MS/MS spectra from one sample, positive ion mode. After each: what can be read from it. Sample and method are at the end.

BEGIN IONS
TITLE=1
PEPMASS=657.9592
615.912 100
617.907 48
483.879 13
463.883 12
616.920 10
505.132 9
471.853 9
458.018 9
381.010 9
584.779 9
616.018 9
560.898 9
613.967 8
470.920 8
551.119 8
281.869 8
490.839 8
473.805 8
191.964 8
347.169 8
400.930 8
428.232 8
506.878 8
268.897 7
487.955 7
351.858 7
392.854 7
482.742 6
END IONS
Likely inorganic or metal-containing ion. Confidence 0.65. It comes off at 13.7 min.

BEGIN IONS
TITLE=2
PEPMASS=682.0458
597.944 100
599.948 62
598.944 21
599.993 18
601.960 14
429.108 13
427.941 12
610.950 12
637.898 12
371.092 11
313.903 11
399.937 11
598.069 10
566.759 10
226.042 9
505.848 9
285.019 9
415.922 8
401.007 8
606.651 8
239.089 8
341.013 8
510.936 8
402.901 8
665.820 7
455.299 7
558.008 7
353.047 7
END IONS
Likely inorganic or metal-containing ion. Confidence 0.65. It comes off at 13.2 min.

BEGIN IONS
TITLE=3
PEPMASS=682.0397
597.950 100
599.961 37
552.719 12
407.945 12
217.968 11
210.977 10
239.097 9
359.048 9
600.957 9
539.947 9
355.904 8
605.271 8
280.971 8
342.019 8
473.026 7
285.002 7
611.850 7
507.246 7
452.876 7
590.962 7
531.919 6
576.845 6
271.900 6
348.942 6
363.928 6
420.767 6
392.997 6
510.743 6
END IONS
Likely inorganic or metal-containing ion. Confidence 0.65. It comes off at 13.7 min.

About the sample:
Mass spectrometer: maXis
Run type: blank
Method: C18 reversed phase, ESI, maXis Q-TOF
Dataset: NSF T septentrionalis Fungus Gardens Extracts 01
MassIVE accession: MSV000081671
